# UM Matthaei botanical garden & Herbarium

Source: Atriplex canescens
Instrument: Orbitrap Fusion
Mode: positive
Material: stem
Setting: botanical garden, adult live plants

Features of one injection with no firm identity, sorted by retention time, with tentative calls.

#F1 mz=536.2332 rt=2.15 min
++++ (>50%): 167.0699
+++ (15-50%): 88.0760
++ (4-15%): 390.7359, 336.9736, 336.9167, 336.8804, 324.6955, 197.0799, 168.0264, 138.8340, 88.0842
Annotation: Tentative formulas, best first: C23H38NO13+ 0.50. If C23H38NO13+: fragments: 197.0799 C10H13O4+, 167.0699 C9H11O3+.

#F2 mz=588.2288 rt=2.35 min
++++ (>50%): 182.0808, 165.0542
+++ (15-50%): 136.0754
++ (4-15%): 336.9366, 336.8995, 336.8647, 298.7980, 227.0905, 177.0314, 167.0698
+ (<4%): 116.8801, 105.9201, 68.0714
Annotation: Tentative formulas, best first: C26H38NO14+ 0.69. If right, neutral C26H34O14, [M+NH4]+. If C26H38NO14+: main product ions: 227.0905 C11H15O5+, 182.0808 C9H12NO3+, 167.0698 C9H11O3+, 165.0542 C9H9O3+.

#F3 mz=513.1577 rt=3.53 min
++++ (>50%): 513.1561 [C21H30NaO13+ (precursor)]
++ (4-15%): 453.1342, 451.1559 [C20H28NaO10+ (CH2O3 lost)], 336.9163, 329.0836 [C12H18NaO9+]
+ (<4%): 384.8604, 381.3855, 369.1111, 336.9812, 336.8817, 267.0809 [C20H11O+], 185.0427 [C6H10NaO5+], 179.8618, 111.0470, 92.0915
Annotation: Ion C21H30NaO13+, likely [M+Na]+ of C21H30O13; structure open. This scan alone may not settle the call. Confidence 0.92.
Possible structures for C21H30O13 [M+Na]+ (probability): COc1cc(OC2OC(COC(=O)CC(C)(O)CC(=O)O)C(O)C(O)C2O)cc(OC)c1OC (in silico): 11%; not listed: 89%

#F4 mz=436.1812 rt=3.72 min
++++ (>50%): 133.0494 [C5H9O4+], 115.0390 [C5H7O3+]
+++ (15-50%): 150.0757 [C5H12NO4+], 145.0494 [C6H9O4+], 97.0286 [C5H5O2+], 87.0444 [C4H7O2+], 85.0287 [C4H5O2+], 69.0340 [C4H5O+]
++ (4-15%): 151.0390 [C8H7O3+], 127.0388 [C6H7O3+]
+ (<4%): 277.0916, 259.0796, 257.1377, 221.0801, 203.0705, 169.0498, 167.0695, 165.0906, 161.0595, 137.0592, 60.0451, 57.0341
Annotation: [M+NH4]+ of C18H26O11; a weak lead is COc1ccc(OC2OC(COC3OCC(O)(CO)C3O)C(O)C(O)C2O)cc1 or something close to it. Likely class: Organooxygen compounds. Confidence 0.52.
Possible structures for C18H26O11 [M+NH4]+ (probability): COc1ccc(OC2OC(COC3OCC(O)(CO)C3O)C(O)C(O)C2O)cc1: 30%; Orcinol 1-O-apiofuranosyl-(1->6)-glucopyranoside, Cc1cc(O)cc(OC2OC(COC3OCC(O)(CO)C3O)C(O)C(O)C2O)c1: 7%; not listed: 63%

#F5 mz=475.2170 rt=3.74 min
++++ (>50%): 163.1114 [C11H15O+]
+++ (15-50%): 133.0494 [C5H9O4+], 115.0391 [C5H7O3+], 97.0290 [C5H5O2+], 87.0448 [C4H7O2+], 69.0343 [C4H5O+]
++ (4-15%): 397.8419, 393.3839, 371.2585, 350.1928, 314.1075, 307.8192, 307.1544 [C17H23O5+], 274.2268, 223.1318 [C13H19O3+], 216.1515, 205.1230 [C13H17O2+], 181.1230 [C11H17O2+], 145.1017 [C11H13+], 85.0295, 76.9241
Annotation: Ion formula probably C22H35O11+. Confidence 0.79.

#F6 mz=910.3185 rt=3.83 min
++++ (>50%): 265.0698 [C13H13O6+], 97.0286 [C5H5O2+]
+++ (15-50%): 283.0806 [C13H15O7+], 247.0595 [C13H11O5+], 151.0386 [C8H7O3+]
++ (4-15%): 808.8992, 745.6445, 670.7318, 543.6037, 415.1203, 397.1118 [C18H21O10+], 384.4386, 336.9842, 336.9482, 336.9141, 313.9392, 241.0701 [C11H13O6+], 233.0797 [C13H13O4+], 229.0710 [C10H13O6+], 224.0828, 193.0489 [C10H9O4+], 181.0491 [C9H9O4+], 179.0707 [C10H11O3+], 115.0392 [C5H7O3+]
+ (<4%): 337.0052, 135.9699, 91.9828
Annotation: Ion formula probably C38H56NO24+. Confidence 0.59.

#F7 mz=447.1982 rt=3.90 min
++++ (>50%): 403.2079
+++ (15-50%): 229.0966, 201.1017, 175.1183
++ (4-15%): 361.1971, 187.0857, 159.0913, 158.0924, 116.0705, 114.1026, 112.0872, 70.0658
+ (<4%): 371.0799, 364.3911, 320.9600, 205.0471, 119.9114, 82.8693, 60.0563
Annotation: Tentative formulas, best first: C20H27N6O6+ 0.28. Losses from the precursor: CO2 to 403.2079. By mass alone: 158.0924 C6H12N3O2+, 116.0705 C5H10NO2+.

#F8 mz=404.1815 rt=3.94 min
++++ (>50%): 242.1282 [C14H16N3O+]
+++ (15-50%): 404.1807 [C20H26N3O6+ (precursor)]
++ (4-15%): 224.1177 [C14H14N3+], 131.0489 [C9H7O+], 112.0869 [C5H10N3+], 95.0607 [C5H7N2+]
+ (<4%): 213.9827, 59.0624, 53.0092
Annotation: Ion C20H26N3O6+, likely [M+H]+ of C20H25N3O6; structure open. Confidence 0.80.
Possible structures for C20H25N3O6 [M+H]+ (probability): O=C(C=Cc1ccccc1)NCCc1cn(C2OC(CO)C(O)C(O)C2O)cn1 (in silico): 15%; O=C(C=Cc1ccccc1)NCCc1cncn1C1OC(CO)C(O)C(O)C1O (in silico): 4%; not listed: 81%

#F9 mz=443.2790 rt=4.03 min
++++ (>50%): 443.2779 [C27H39O5+ (precursor)]
+++ (15-50%): 425.2666, 407.2570 [C27H35O3+ (2 H2O lost)], 385.2364 [C24H33O4+ (C3H6O lost)], 301.1802 [C19H25O3+], 191.1065 [C12H15O2+], 113.0598 [C6H9O2+], 85.0651 [C5H9O+]
++ (4-15%): 422.3416, 389.2451, 353.2103 [C23H29O3+ (C4H10O2 lost)], 336.9599, 336.9238, 331.2266 [C21H31O3+], 329.2109 [C21H29O3+], 311.2006 [C21H27O2+], 299.1646 [C19H23O3+], 295.2033, 283.1685 [C19H23O2+], 281.1529 [C19H21O2+], 265.1596, 249.1476 [C15H21O3+], 235.1682 [C15H23O2+], 209.1162 [C12H17O3+], 173.0964 [C12H13O+], 149.1315 [C11H17+], 120.0438, 69.0706 [C5H9+], 54.9506
Annotation: The ion is C27H39O5+. Confidence 1.00.

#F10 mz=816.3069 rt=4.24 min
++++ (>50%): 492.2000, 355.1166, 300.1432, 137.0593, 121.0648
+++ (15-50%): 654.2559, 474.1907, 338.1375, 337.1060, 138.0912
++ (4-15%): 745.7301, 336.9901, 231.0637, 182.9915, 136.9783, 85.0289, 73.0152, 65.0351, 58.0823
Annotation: Losses from the precursor: C6H10O5 to 654.2559, C12H20O10 to 492.2000. By mass alone: 138.0912 C8H12NO+, 121.0648 C8H9O+, 85.0289 C4H5O2+.

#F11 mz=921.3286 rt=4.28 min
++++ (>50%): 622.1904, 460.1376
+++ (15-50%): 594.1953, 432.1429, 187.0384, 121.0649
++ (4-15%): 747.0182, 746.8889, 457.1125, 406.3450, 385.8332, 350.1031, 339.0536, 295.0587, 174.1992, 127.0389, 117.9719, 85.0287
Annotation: By mass alone: 127.0389 C6H7O3+, 121.0649 C8H9O+, 85.0287 C4H5O2+.

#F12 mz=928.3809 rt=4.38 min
++++ (>50%): 359.1475 [C20H23O6+]
+++ (15-50%): 371.1477 [C21H23O6+]
++ (4-15%): 361.1634 [C20H25O6+], 341.1345, 339.1222 [C20H19O5+], 327.1200, 326.7465, 266.1845, 209.0812 [C11H13O4+], 177.0538 [C10H9O3+], 167.0699 [C9H11O3+], 66.9805
Annotation: Ion C43H62NO21+, likely [M+NH4]+ of C43H58O21; structure open. Confidence 0.89.

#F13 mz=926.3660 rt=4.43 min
++++ (>50%): 339.1219 [C20H19O5+]
+++ (15-50%): 387.1430 [C21H23O7+], 369.1324 [C21H21O6+], 351.1217 [C21H19O5+], 307.0956 [C19H15O4+], 191.0699 [C11H11O3+], 153.0543 [C8H9O3+], 151.0388 [C8H7O3+]
++ (4-15%): 711.2485 [C33H43O17+], 519.1909 [C19H35O16+], 463.3054 [C27H43O6+], 428.2880, 427.2825 [C27H39O4+], 387.0969, 359.1470, 357.1340 [C20H21O6+], 355.1172 [C20H19O6+], 353.1379 [C21H21O5+], 341.1386 [C20H21O5+], 311.1274 [C19H19O4+], 309.1107, 302.1819, 301.1800 [C19H25O3+], 263.0915 [C14H15O5+], 229.0849 [C14H13O3+], 209.0803 [C11H13O4+], 205.0861 [C12H13O3+], 187.0752 [C12H11O2+], 181.0493 [C9H9O4+], 179.0698 [C10H11O3+], 175.0752 [C11H11O2+], 167.0703 [C9H11O3+], 163.0750 [C10H11O2+], 137.0595 [C8H9O2+], 99.0808 [C6H11O+]
+ (<4%): 464.3071
Annotation: Ion formula probably C43H60NO21+. Confidence 0.70.

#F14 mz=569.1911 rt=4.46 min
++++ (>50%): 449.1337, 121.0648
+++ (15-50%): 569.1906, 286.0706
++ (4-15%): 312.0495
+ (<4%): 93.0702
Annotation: Tentative formulas, best first: C32H29N2O8+ 0.32. By mass alone: 121.0648 C8H9O+.

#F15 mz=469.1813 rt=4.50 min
++++ (>50%): 325.1386 [C15H21N2O6+], 307.1281 [C15H19N2O5+], 191.0811 [C10H11N2O2+]
+++ (15-50%): 451.1702 [C21H27N2O9+ (H2O lost)], 433.1599 [C21H25N2O8+ (2 H2O lost)], 415.1490 [C21H23N2O7+ (3 H2O lost)], 349.1385 [C17H21N2O6+], 331.1281 [C17H19N2O5+], 289.1177 [C15H17N2O4+]
++ (4-15%): 397.1389 [C21H21N2O6+ (H8O4 lost)], 389.1697 [C20H25N2O6+ (CH4O4 lost)], 371.1597 [C20H23N2O5+ (CH6O5 lost)], 271.1071 [C15H15N2O3+], 127.0390 [C6H7O3+], 109.0285 [C6H5O2+], 99.0442 [C5H7O2+], 83.0496 [C5H7O+], 81.0339 [C5H5O+]
+ (<4%): 175.0861, 117.0547, 103.0394, 71.0496
Annotation: Ion formula probably C21H29N2O10+. Confidence 0.85.

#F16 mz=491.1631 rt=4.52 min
++++ (>50%): 491.1623 [C21H28N2NaO10+ (precursor)]
+++ (15-50%): 429.1623 [C20H26N2NaO7+ (CH2O3 lost)], 293.1010 [C15H17O6+], 145.0491 [C6H9O4+], 127.0388 [C6H7O3+], 103.0391 [C4H7O3+]
++ (4-15%): 431.1407 [C19H24N2NaO8+ (C2H4O2 lost)], 347.1199 [C15H20N2NaO6+], 197.0804 [C10H13O4+], 185.0804 [C9H13O4+], 184.0729 [C10H11NNaO+], 163.0601 [C6H11O5+], 97.0286 [C5H5O2+], 85.0288 [C4H5O2+]
+ (<4%): 473.1546, 411.1538, 389.1331, 371.1200, 267.0970, 265.1063 [C14H17O5+], 261.0749 [C14H13O5+], 251.0907 [C13H15O5+], 227.0903 [C11H15O5+], 198.9158, 195.0645 [C10H11O4+], 183.1181, 183.0642 [C9H11O4+], 178.9168, 153.0538 [C8H9O3+], 128.8462, 109.0285 [C6H5O2+], 99.0442 [C5H7O2+], 69.0340, 51.9926
Annotation: Ion formula probably C21H28N2NaO10+. This ion alone may not settle the call. Confidence 0.83.
